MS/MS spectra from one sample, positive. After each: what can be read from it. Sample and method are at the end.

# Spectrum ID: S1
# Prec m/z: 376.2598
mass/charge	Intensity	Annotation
376.259	100.0	C21H34N3O3+ (precursor)
358.249	2.5	C21H32N3O2+ (loss of H2O)
302.186	18.1	C17H24N3O2+ (loss of C4H10O)
293.186	9.2	C16H25N2O3+ (loss of C5H9N)
292.202	10.2	C16H26N3O2+ (loss of C5H8O)
275.175	7.1	C16H23N2O2+ (loss of C5H11NO)
218.129	3.5	C12H16N3O+ (loss of C9H18O2)
209.128	7.3	C11H17N2O2+ (loss of C10H17NO)
208.144	1.6	C11H18N3O+ (loss of C10H16O2)
57.074	2.8
$$$$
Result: [M+H]+ of C21H33N3O3; best candidate, uncertain: CC(C)(C)C(=O)Nc1cc(NC(=O)C(C)(C)C)cc(NC(=O)C(C)(C)C)c1. Likely class: Benzene and substituted derivatives. tR 33 s.
Ranked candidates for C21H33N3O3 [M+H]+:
  CC(C)(C)C(=O)Nc1cc(NC(=O)C(C)(C)C)cc(NC(=O)C(C)(C)C)c1, p=0.70
  something else, p=0.30

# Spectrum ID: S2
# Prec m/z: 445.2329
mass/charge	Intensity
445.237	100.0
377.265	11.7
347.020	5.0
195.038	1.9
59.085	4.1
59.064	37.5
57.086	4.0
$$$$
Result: Best ion formula, uncertain: C24H33N2O6+. Another ion of the same compound would help confirm this. tR 34 s.

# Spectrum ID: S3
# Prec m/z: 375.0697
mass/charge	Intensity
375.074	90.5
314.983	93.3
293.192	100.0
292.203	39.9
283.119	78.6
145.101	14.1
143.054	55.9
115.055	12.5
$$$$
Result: Likely inorganic or metal-containing ion. This scan alone may not settle the call. tR 36 s.

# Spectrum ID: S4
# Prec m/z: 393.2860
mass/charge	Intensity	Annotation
393.286	7.3	C21H37N4O3+ (precursor)
377.378	6.3
377.255	5.4	C20H33N4O3+ (loss of CH4)
377.082	15.8
376.260	100.0	C21H34N3O3+ (loss of NH3)
302.187	12.2	C19H26O3+•
293.187	8.4	C16H25N2O3+ (loss of C5H12N2)
292.202	7.6	C16H26N3O2+ (loss of C5H11NO)
275.176	4.5	C16H23N2O2+ (loss of C5H14N2O)
209.129	5.2	C11H17N2O2+ (loss of C10H20N2O)
$$$$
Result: [M+NH4]+ of C21H33N3O3; best candidate, uncertain: CC(C)(C)C(=O)Nc1cc(NC(=O)C(C)(C)C)cc(NC(=O)C(C)(C)C)c1. Likely class: Benzene and substituted derivatives. tR 39 s.
Ranked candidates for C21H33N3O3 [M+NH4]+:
  CC(C)(C)C(=O)Nc1cc(NC(=O)C(C)(C)C)cc(NC(=O)C(C)(C)C)c1, p=0.65
  N-[3,5-bis(2-methylbutanoylamino)phenyl]-2-methylbutanamide, CCC(C)C(=O)Nc1cc(NC(=O)C(C)CC)cc(NC(=O)C(C)CC)c1, p=0.05
  something else, p=0.30

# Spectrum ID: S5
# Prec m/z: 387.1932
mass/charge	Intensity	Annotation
387.194	83.3	C21H27N2O5+ (precursor)
331.131	100.0	C17H19N2O5+ (loss of C4H8)
275.069	10.5
231.077	6.3	C12H11N2O3+ (loss of C9H16O2)
175.016	41.0
$$$$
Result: Best ion formula, uncertain: C21H27N2O5+. This scan alone may not settle the call. tR 43 s.

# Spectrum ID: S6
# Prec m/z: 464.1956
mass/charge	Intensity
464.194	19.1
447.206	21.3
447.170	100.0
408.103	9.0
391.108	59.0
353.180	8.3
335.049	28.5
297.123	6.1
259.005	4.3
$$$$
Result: Mass differences fit NH3 to 447.170. Candidate ion formulas, none certain: C23H28F2N3O5+ 0.22. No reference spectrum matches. tR 44 s.

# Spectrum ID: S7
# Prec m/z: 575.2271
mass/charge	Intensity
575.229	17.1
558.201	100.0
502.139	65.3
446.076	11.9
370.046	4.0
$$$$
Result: Mass differences fit NH3 to 558.201. Candidate ion formulas, none certain: C34H31N4O5+ 0.18. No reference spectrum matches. tR 44 s.

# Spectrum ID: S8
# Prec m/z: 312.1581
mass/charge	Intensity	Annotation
312.161	100.0	C19H22NO3+ (precursor)
227.071	67.8	C14H11O3+ (loss of C5H11N)
199.077	11.9
197.061	12.2	C13H9O2+ (loss of C6H13NO)
169.065	56.8	C12H9O+ (loss of C7H13NO2)
161.060	5.3	C10H9O2+ (loss of C9H13NO)
141.069	48.1	C11H9+ (loss of C8H13NO3)
131.048	8.0
118.087	40.2	C5H12NO2+ (loss of C14H10O)
112.078	12.0
$$$$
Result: Likely Piperettine, O=C(C=CC=CC=Cc1ccc2c(c1)OCO2)N1CCCCC1 (C19H21NO3, [M+H]+). tR 45 s.
Ranked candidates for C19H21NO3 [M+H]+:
  Piperettine, O=C(C=CC=CC=Cc1ccc2c(c1)OCO2)N1CCCCC1, p=0.71
  something else, p=0.29

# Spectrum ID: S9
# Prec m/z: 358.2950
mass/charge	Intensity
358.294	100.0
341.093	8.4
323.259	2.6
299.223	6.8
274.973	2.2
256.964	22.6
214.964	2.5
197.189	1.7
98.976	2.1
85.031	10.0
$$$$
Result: Best ion formula, uncertain: C20H40NO4+. This scan alone may not settle the call. tR 46 s.

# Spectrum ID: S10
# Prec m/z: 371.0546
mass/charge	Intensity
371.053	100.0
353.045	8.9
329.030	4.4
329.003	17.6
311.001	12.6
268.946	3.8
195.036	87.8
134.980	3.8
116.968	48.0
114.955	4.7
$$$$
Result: Likely metal adduct ion. tR 46 s.

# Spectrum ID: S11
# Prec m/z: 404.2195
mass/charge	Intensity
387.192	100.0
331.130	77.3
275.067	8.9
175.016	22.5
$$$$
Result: Likely metal adduct ion. tR 46 s.

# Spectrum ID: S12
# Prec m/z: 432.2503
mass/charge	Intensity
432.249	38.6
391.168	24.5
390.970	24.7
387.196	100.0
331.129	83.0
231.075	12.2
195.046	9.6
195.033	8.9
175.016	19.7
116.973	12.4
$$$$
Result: Mass differences fit C2H7N to 387.196. Candidate ion formulas, none certain: C21H39NO6P+ 0.19. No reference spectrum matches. tR 47 s.

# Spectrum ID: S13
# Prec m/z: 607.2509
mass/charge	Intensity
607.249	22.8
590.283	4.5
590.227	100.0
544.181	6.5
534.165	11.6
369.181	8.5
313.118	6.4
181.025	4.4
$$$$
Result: Mass differences fit NH3 to 590.227. Candidate ion formulas, none certain: C29H39N2O12+ 0.20. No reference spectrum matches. tR 47 s.

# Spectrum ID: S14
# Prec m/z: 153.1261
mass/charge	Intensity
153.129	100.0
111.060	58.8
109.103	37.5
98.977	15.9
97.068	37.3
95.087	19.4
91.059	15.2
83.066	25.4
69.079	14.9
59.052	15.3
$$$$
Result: Low-mass fragments fit 95.087 C7H11+. No confident formula. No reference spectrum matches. tR 50 s.

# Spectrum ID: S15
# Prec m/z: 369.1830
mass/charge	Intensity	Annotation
369.181	65.7	C21H25N2O4+ (precursor)
313.119	100.0	C17H17N2O4+ (loss of C4H8)
312.130	6.3
257.059	15.2
227.048	6.9
175.015	12.9
83.051	18.4
$$$$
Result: Best ion formula, uncertain: C21H25N2O4+. This scan alone may not settle the call. tR 51 s.

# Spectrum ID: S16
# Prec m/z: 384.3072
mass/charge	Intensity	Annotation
384.312	13.9	C22H42NO4+ (precursor)
367.280	18.0
349.275	81.1	C22H37O3+ (loss of H2O + NH3)
331.262	100.0	C22H35O2+ (loss of 2 H2O + NH3)
313.252	16.7	C22H33O+ (loss of H9NO3)
293.103	5.7
293.079	19.4
247.080	9.2
237.054	17.3
121.066	7.3	C8H9O+
$$$$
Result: Best ion formula, uncertain: C22H42NO4+. This scan alone may not settle the call. tR 51 s.

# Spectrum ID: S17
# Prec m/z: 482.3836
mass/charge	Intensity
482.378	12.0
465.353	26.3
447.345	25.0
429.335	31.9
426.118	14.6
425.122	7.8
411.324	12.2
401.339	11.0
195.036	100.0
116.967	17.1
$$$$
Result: Best ion formula, uncertain: C28H52NO5+. This scan alone may not settle the call. tR 54 s.

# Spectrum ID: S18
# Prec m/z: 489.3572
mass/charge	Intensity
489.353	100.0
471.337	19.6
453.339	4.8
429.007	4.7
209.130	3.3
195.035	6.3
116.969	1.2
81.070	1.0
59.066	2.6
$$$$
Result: Mass differences fit 2 H2O to 453.339. Low-mass fragments fit 81.070 C6H9+. No confident formula. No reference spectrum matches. tR 54 s.

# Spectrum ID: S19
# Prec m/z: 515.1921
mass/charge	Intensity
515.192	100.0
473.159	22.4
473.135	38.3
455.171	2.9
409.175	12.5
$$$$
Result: Best ion formula, uncertain: C22H38NaO8P2+. Another ion of the same compound would help confirm this. tR 55 s.

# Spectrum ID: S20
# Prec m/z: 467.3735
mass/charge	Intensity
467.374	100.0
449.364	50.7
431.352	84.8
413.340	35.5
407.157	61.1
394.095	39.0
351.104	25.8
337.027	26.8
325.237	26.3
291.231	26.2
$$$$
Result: Mass differences fit H2O to 449.364, 2 H2O to 431.352. No confident formula. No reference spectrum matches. tR 57 s.

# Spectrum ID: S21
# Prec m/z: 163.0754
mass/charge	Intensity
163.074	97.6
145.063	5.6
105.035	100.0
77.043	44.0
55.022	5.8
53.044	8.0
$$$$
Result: The ion is C10H11O2+. This scan alone may not settle the call. Some main peaks are unassigned, so the spectrum may be mixed. tR 58 s.

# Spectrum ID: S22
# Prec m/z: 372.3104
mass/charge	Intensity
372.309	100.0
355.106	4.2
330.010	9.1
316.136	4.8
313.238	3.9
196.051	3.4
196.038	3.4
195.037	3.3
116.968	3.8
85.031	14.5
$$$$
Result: Best ion formula, uncertain: C21H42NO4+. tR 59 s.

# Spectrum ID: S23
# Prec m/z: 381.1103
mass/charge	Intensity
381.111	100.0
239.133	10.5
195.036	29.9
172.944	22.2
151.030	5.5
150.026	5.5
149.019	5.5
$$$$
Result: Best ion formula, uncertain: C20H22KO5+. Another ion of the same compound would help confirm this. tR 59 s.

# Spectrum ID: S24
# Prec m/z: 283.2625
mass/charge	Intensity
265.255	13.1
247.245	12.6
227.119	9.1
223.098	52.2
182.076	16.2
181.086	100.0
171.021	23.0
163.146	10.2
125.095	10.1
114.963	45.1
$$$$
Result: Best ion formula, uncertain: C18H35O2+. Possibly formed in the source. Some main peaks are unassigned, so the spectrum may be mixed. tR 61 s.

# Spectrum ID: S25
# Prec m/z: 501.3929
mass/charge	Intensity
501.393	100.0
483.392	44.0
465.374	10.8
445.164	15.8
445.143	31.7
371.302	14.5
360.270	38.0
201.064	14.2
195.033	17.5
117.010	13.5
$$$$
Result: Best ion formula, uncertain: C32H53O4+. This scan alone may not settle the call. tR 61 s.

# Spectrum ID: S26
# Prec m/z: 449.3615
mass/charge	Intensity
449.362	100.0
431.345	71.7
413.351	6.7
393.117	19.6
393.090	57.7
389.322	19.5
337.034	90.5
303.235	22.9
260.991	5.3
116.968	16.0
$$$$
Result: Best ion formula, uncertain: C28H49O4+. This scan alone may not settle the call. tR 64 s.

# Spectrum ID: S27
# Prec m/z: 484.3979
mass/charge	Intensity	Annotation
484.398	25.7	C28H54NO5+ (precursor)
467.370	67.7
449.363	77.3	C28H49O4+ (loss of H2O + NH3)
431.353	100.0	C28H47O3+ (loss of 2 H2O + NH3)
413.373	11.9
413.342	41.8	C28H45O2+ (loss of H9NO3)
403.360	84.8	C27H47O2+ (loss of CH7NO3)
395.335	15.7
389.339	15.8
291.227	9.9
$$$$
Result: Best ion formula, uncertain: C28H54NO5+. tR 65 s.

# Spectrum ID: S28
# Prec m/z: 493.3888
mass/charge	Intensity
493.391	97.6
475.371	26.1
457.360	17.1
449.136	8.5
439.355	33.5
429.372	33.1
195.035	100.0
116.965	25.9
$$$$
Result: The ion is C30H53O5+. This scan alone may not settle the call. tR 67 s.

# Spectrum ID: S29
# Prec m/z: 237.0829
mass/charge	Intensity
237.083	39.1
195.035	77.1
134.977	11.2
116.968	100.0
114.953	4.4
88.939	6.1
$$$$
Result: Probably not a sample metabolite as such: calcium adduct ion, CaC8H21O3S+. tR 68 s.

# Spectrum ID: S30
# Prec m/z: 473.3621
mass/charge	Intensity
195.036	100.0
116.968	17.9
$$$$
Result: Best ion formula, uncertain: C30H49O4+. Another ion of the same compound would help confirm this. Some main peaks are unassigned, so the spectrum may be mixed. tR 69 s.

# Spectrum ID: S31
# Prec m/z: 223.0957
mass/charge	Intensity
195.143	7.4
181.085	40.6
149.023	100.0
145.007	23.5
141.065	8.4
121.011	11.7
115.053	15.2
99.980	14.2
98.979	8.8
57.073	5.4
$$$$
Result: The ion is C12H15O4+. This scan alone may not settle the call. tR 71 s.

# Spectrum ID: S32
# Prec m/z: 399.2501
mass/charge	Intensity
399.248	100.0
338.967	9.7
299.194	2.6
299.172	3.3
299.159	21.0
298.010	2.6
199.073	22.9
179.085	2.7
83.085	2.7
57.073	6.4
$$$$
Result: [M+H]+ of C18H39O7P: Tri(butoxyethyl)phosphate, CCCCOCCOP(=O)(OCCOCCCC)OCCOCCCC. tR 73 s.

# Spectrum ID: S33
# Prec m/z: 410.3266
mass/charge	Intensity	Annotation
410.326	14.6	C24H44NO4+ (precursor)
393.299	20.6	C24H41O4+ (loss of NH3)
393.232	31.5
375.289	31.0	C24H39O3+ (loss of H2O + NH3)
357.279	40.6	C24H37O2+ (loss of 2 H2O + NH3)
347.293	17.1	C23H39O2+ (loss of CH5NO2)
279.160	11.9
261.157	19.0
195.040	9.4
149.023	100.0	C8H5O3+
$$$$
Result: Likely formula C24H40O4 ([M+NH4]+, ion C24H44NO4+). tR 74 s.

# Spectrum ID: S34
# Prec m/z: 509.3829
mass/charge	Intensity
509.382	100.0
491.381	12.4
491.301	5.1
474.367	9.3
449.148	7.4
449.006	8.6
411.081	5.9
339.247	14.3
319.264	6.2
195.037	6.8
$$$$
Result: Best ion formula, uncertain: C30H53O6+. This scan alone may not settle the call. tR 74 s.

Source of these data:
Species named by the depositors: Homo sapiens/Rattus norvegicus
Sample: method: QTOF positive mode
Study: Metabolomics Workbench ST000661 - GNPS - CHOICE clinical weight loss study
Keywords: Metabolomics Workbench, ST000661, MS analysis
MassIVE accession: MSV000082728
